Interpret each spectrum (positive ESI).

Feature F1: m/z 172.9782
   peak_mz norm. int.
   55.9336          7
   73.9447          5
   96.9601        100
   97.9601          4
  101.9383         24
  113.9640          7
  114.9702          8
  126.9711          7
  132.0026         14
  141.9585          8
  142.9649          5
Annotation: Reads as inorganic or metal-containing ion. tR 127 s.

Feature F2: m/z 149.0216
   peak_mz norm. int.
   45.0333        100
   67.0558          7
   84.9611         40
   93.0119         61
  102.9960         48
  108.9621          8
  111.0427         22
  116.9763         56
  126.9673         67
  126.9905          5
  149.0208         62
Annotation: Ion formula C6H6NaO3+; adduct and structure open. This ion alone may not settle the call. Some main peaks are unassigned, so the spectrum may be mixed. tR 126 s.

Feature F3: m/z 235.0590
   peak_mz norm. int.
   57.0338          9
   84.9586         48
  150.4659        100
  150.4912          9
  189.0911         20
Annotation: Tentative composition C10H12NaO5+. This ion alone may not settle the call. Some main peaks are unassigned, so the spectrum may be mixed. tR 116 s.

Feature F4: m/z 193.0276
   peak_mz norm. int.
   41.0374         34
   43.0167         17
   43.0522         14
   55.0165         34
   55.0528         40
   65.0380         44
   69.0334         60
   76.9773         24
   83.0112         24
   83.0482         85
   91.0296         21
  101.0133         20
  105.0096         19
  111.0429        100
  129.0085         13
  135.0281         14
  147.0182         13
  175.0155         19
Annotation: Losses from the precursor: H2O to 175.0155. Fragments: 111.0429 C6H7O2+, 83.0482 C5H7O+. Tentative composition C7H10ClO4+. tR 110 s.

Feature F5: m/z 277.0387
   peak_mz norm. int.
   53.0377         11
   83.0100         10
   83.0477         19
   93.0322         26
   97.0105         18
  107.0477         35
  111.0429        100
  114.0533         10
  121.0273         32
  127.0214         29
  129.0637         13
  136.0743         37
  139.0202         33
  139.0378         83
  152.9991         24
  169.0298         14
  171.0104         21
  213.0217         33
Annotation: Fragment formulas: 139.0378 C7H7O3+, 111.0429 C6H7O2+. C10H13O7S+; most likely C10H12O7S as [M+H]+. No structure assigned. tR 110 s.

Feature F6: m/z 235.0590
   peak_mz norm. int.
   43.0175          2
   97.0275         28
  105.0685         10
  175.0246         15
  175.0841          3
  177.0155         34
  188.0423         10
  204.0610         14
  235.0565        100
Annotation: Assigned ions: 177.0155 C7H6NaO4+, 105.0685 C8H9+, 97.0275 C5H5O2+, 43.0175 C2H3O+. Tentative composition C10H12NaO5+. tR 116 s.
Ranked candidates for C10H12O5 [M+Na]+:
2,2-dimethyl-5-(oxolan-2-ylidene)-1,3-dioxane-4,6-dione, CC1(C)OC(=O)C(=C2CCCO2)C(=O)O1 (13%)
something else (87%)

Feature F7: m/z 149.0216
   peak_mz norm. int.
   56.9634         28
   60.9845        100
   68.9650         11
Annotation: Ion formula C6H6NaO3+; adduct and structure open. This ion alone may not settle the call. Some main peaks are unassigned, so the spectrum may be mixed. tR 124 s.

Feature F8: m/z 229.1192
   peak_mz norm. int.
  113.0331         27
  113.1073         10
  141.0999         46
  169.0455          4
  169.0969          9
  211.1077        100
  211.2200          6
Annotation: Ion formula C10H17N2O4+; adduct and structure open. A better scan would help confirm this. tR 124 s.

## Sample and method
Organism or sample type: Aspergillus parvulus
MS platform: 6545 Q-TOF LC/MS
Strain: IBT 22039
Medium: malt extract autolysate agar
Setting: agar plate screening
Study: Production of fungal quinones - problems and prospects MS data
